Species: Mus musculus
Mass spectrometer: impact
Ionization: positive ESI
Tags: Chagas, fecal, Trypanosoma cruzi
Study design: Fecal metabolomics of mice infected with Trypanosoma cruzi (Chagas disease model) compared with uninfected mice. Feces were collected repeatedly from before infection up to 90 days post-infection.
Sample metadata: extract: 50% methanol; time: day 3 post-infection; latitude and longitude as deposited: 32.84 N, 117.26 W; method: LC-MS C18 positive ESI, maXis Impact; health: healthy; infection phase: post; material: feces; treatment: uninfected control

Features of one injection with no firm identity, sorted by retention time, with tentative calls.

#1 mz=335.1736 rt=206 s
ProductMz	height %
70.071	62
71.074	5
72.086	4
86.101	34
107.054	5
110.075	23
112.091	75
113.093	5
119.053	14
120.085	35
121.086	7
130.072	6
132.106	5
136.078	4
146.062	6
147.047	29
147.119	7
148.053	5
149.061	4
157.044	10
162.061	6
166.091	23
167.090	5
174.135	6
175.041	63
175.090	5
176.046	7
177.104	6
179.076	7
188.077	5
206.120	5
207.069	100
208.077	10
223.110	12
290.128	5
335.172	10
Best ion formula, uncertain: C16H23N4O4+. A better scan would help confirm this. Some main peaks are unassigned, so the spectrum may be mixed.

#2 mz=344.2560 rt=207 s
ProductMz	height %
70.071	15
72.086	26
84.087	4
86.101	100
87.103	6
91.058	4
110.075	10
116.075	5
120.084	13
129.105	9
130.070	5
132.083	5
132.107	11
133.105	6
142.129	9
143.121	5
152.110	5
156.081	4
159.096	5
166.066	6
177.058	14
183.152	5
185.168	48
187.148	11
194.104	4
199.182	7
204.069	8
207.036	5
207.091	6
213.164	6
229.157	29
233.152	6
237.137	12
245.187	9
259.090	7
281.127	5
Best ion formula, uncertain: C17H34N3O4+. A better scan would help confirm this. Some main peaks are unassigned, so the spectrum may be mixed.

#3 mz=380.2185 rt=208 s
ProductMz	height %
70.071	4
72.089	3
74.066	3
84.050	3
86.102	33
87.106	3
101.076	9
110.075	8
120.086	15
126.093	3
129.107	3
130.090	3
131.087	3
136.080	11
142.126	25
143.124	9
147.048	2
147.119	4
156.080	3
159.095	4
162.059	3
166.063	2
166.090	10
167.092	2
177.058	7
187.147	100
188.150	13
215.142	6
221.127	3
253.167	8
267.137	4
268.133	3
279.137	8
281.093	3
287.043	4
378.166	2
Tentatively Thr-Ile-Phe, CCC(C)C(NC(=O)C(N)C(C)O)C(=O)NC(Cc1ccccc1)C(=O)O or a related isomer (C19H29N3O5, [M+H]+). A better scan would help confirm this.
Fragment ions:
  187.147 C9H19N2O2+ loss of C10H11NO3
  215.142 C10H19N2O3+ loss of C9H11NO2
  279.137 C14H19N2O4+ loss of C5H11NO
Candidates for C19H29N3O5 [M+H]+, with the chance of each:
  Thr-Ile-Phe, CCC(C)C(NC(=O)C(N)C(C)O)C(=O)NC(Cc1ccccc1)C(=O)O: 0.07
  Ile-Thr-Phe, CCC(C)C(N)C(=O)NC(C(=O)NC(Cc1ccccc1)C(=O)O)C(C)O: 0.04
  Leu-Thr-Phe, CC(C)CC(N)C(=O)NC(C(=O)NC(Cc1ccccc1)C(=O)O)C(C)O: 0.04
  Thr-Leu-Phe, CC(C)CC(NC(=O)C(N)C(C)O)C(=O)NC(Cc1ccccc1)C(=O)O: 0.03
  none of these: 0.82

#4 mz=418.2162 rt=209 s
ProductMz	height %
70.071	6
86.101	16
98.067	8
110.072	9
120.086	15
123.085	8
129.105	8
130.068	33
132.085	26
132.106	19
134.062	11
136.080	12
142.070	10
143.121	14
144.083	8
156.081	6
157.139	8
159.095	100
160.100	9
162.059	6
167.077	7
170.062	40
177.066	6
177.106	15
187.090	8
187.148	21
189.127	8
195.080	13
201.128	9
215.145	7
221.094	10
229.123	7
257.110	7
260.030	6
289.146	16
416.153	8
Unknown.

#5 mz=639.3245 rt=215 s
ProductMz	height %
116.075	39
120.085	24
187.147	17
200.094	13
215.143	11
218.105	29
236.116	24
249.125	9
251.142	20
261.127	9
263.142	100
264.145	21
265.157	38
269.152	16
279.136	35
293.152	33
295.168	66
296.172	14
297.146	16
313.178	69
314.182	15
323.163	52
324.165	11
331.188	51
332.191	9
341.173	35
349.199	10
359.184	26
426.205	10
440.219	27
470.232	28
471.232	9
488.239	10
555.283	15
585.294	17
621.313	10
Best ion formula, uncertain: C30H47N4O11+.
Fragment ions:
  187.147 C9H19N2O2+
  200.094 C9H14NO4+
  215.143 C10H19N2O3+
  218.105 C9H16NO5+
  236.116 C9H18NO6+
  249.125 C13H17N2O3+
  251.142 C13H19N2O3+
  261.127 C14H17N2O3+
  263.142 C14H19N2O3+
  265.157 C14H21N2O3+
  269.152 C13H21N2O4+
  279.136 C14H19N2O4+
  293.152 C15H21N2O4+
  295.168 C15H23N2O4+
  297.146 C14H21N2O5+
  313.178 C15H25N2O5+
  323.163 C16H23N2O5+
  331.188 C15H27N2O6+
  341.173 C16H25N2O6+
  359.184 C16H27N2O7+
  470.232 C22H34N2O9+•
  555.283 C28H43O11+ loss of C2H4N4
Candidates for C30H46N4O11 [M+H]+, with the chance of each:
  CC(C)CC(NC(=O)C(NCC(=O)C(O)C(O)C(O)CO)C(C)O)C(=O)NC(Cc1ccccc1)C(=O)N1CCCC1C(=O)O (in silico): 0.14
  none of these: 0.86

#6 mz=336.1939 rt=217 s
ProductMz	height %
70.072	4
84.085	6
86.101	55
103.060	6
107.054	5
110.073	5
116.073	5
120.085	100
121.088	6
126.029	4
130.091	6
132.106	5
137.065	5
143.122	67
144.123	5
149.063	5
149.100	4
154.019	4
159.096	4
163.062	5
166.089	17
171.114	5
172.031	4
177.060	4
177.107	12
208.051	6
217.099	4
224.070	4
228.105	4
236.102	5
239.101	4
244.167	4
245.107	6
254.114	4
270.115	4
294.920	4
Composition C17H26N3O4+; not identified further. A better scan would help confirm this. Some main peaks are unassigned, so the spectrum may be mixed.

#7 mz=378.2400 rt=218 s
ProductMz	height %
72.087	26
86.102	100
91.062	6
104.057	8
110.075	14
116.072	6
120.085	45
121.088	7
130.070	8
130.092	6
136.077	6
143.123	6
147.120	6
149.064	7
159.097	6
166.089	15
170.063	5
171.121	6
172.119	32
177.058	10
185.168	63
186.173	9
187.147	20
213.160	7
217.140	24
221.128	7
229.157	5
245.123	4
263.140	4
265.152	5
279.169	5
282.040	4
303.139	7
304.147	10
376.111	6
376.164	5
Best ion formula, uncertain: C20H32N3O4+. Some main peaks are unassigned, so the spectrum may be mixed.

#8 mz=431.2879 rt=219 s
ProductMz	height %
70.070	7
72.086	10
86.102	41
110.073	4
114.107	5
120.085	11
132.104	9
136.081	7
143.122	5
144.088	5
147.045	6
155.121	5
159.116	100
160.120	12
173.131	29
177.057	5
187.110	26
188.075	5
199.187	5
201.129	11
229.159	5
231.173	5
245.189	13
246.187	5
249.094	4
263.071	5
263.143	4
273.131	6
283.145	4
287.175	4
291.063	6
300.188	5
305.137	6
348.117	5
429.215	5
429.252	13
Unknown.
